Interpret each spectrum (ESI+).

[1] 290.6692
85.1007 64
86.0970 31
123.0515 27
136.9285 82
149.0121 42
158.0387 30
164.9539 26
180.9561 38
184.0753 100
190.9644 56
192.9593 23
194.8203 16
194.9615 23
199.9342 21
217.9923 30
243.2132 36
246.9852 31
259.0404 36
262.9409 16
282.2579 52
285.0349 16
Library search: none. No confident formula. By mass alone: 86.0970 C5H12N+, 85.1007 C6H13+. Eluted at 8.2 min.

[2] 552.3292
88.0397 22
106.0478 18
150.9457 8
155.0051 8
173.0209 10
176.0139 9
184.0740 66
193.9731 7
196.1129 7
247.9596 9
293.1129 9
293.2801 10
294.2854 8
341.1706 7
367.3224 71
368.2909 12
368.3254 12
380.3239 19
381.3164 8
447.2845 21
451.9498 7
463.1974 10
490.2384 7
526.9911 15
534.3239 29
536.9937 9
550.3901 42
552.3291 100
Tentatively the lipid LPS 20:1 (C26H50NO9P, [M+H]+). Eluted at 8.3 min.

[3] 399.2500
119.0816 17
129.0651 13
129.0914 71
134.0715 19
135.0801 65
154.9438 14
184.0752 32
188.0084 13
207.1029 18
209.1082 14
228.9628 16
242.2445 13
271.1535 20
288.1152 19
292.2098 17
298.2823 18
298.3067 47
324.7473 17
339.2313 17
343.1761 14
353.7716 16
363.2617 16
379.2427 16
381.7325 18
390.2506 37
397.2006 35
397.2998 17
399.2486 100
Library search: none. No confident formula. Losses from the precursor: HF to 379.2427. By mass alone: 119.0816 C4H11N2O2+. Eluted at 8.3 min.

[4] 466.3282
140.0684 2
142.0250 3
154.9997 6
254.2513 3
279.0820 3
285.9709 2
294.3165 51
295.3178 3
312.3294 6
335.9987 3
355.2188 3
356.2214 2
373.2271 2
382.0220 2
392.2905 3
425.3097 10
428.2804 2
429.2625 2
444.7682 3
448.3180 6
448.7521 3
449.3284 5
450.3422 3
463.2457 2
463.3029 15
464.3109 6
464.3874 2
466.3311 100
Tentatively the lipid LPE O-18:1 (C23H48NO6P, [M+H]+). This scan alone may not settle the call. (p = 0.53). Eluted at 8.3 min.
Peaks:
- 294.3165: C20H40N+ (loss of C3H9O6P)
- 356.2214: C15H35NO6P+ (loss of C8H14)
- 392.2905: C20H43NO4P+ (loss of C3H6O2)
- 448.3180: C23H47NO5P+ (loss of H2O)
- 466.3311: C23H49NO6P+ precursor

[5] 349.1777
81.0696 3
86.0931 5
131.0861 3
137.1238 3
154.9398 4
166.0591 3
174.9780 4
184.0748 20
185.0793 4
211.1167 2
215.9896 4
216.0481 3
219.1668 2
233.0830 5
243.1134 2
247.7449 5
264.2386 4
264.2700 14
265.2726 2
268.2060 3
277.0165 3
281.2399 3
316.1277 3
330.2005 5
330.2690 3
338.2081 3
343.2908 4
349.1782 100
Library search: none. No confident formula. By mass alone: 131.0861 C10H11+, 81.0696 C6H9+. Eluted at 8.3 min.

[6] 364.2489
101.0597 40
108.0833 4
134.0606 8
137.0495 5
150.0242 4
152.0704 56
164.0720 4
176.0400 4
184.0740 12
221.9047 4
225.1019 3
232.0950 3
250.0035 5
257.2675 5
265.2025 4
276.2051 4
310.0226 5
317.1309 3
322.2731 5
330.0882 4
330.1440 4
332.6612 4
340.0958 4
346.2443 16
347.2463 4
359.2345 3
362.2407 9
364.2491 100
Tentative composition C21H34NO4+. (p = 0.86). Eluted at 8.4 min.
Peaks:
- 101.0597: C5H9O2+
- 134.0606: C8H8NO+
- 152.0704: C8H10NO2+
- 184.0740: C9H12O4+•
- 364.2491: C21H34NO4+ precursor

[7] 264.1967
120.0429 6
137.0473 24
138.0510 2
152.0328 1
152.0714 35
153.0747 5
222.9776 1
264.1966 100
Tentative composition C16H26NO2+. May be an in-source fragment. (p = 0.76). Eluted at 8.4 min.
Peaks:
- 137.0473: C7H7NO2+•
- 152.0714: C8H10NO2+ (loss of C8H16)
- 264.1966: C16H26NO2+ precursor

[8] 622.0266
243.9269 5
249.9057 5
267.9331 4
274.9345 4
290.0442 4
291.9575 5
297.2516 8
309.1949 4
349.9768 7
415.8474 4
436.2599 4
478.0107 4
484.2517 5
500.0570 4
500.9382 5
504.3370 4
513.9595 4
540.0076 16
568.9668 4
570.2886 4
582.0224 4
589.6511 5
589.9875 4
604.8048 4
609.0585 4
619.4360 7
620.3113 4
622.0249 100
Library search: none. No confident formula. Eluted at 8.4 min.

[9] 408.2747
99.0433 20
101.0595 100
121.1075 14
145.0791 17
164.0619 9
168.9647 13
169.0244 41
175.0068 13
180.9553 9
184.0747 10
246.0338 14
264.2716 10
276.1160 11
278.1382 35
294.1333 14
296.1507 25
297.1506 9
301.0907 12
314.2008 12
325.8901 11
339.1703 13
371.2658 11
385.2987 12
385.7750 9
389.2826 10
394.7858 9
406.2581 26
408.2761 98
Tentative composition C23H38NO5+. Eluted at 8.4 min.

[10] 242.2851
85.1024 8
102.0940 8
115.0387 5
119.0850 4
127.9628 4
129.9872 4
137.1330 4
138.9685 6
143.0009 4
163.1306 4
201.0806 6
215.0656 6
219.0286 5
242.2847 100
Tentative composition C16H36N+. Eluted at 8.5 min.

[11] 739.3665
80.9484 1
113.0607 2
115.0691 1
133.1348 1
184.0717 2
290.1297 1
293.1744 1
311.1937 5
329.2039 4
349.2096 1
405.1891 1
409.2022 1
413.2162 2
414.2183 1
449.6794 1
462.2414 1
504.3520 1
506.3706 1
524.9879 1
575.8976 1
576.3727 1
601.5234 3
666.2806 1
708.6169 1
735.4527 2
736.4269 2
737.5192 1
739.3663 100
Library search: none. No confident formula. By mass alone: 133.1348 C6H17N2O+, 113.0607 C6H9O2+. Eluted at 8.5 min.

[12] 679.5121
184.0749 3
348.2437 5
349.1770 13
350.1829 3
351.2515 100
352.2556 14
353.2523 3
Likely the lipid MG 16:1 (C19H36O4, [2M+Na]+). This ion alone may not settle the call. (p = 0.73). Eluted at 8.5 min.

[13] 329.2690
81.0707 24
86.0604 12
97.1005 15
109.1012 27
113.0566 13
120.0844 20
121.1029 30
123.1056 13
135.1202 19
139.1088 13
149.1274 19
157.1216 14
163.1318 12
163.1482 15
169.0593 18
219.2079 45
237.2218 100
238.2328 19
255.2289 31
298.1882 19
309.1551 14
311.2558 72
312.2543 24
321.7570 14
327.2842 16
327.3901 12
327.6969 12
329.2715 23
Likely the lipid MG 16:1 (C19H36O4, [M+H]+). Some main peaks are unassigned, so the spectrum may be mixed. Eluted at 8.5 min.

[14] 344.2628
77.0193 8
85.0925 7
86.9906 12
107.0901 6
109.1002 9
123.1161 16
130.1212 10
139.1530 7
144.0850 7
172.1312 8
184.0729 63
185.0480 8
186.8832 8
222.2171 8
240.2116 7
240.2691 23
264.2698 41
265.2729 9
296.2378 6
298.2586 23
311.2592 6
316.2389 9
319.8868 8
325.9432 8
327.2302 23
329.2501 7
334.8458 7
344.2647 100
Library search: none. No confident formula. Losses from the precursor: CH2O2 to 298.2586. Eluted at 8.5 min.

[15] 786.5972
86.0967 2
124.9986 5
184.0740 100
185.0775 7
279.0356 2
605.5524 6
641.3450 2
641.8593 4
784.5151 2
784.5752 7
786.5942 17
Tentative composition C44H85NO8P+. Class: Glycerophospholipids. (p = 0.88). Eluted at 8.6 min.
Peaks:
- 184.0740: C5H15NO4P+
- 605.5524: C39H73O4+ (loss of C5H12NO4P)
- 786.5942: C44H85NO8P+ precursor

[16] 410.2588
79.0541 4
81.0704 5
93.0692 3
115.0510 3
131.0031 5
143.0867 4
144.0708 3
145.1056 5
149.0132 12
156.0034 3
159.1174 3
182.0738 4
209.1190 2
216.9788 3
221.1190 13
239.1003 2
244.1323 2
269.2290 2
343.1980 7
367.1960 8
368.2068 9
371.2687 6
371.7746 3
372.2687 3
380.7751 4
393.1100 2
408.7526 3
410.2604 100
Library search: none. No confident formula. By mass alone: 159.1174 C12H15+, 143.0867 C11H11+, 81.0704 C6H9+, 79.0541 C6H7+. Eluted at 8.7 min.

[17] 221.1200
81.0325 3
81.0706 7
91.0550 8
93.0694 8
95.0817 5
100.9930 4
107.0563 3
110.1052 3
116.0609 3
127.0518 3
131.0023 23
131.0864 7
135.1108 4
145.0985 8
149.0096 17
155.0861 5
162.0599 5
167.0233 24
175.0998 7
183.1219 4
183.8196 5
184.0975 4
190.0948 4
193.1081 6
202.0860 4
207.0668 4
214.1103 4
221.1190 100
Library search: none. No confident formula. By mass alone: 155.0861 C12H11+, 131.0864 C10H11+, 91.0550 C7H7+. Eluted at 8.7 min.

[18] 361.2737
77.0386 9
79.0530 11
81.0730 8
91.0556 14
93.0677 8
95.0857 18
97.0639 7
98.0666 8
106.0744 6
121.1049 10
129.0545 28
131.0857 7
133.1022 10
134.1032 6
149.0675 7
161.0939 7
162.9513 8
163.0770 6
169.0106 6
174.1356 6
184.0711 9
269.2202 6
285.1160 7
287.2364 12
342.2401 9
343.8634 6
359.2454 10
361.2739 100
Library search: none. No confident formula. By mass alone: 133.1022 C10H13+, 131.0857 C10H11+, 95.0857 C7H11+, 77.0386 C6H5+. Eluted at 8.7 min.

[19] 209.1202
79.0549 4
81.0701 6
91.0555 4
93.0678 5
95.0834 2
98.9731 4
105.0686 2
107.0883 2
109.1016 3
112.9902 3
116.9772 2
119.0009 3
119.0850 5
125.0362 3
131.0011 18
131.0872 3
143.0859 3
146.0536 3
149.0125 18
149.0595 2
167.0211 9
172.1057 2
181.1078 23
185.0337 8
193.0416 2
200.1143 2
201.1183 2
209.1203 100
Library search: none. No confident formula. By mass alone: 143.0859 C11H11+, 91.0555 C7H7+. Eluted at 8.8 min.

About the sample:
Species: Mus musculus
Mass spectrometer: Bruker impact HD (Q-TOF)
Preparation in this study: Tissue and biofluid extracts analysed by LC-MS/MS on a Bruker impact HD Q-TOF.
Material: fetal intestine
Treatment: poly(I:C) (maternal immune stimulation)
Time: embryonic day 17.5
Title: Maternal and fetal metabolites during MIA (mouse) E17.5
Keywords: Microbiome, pregnancy, fetomaternal
MassIVE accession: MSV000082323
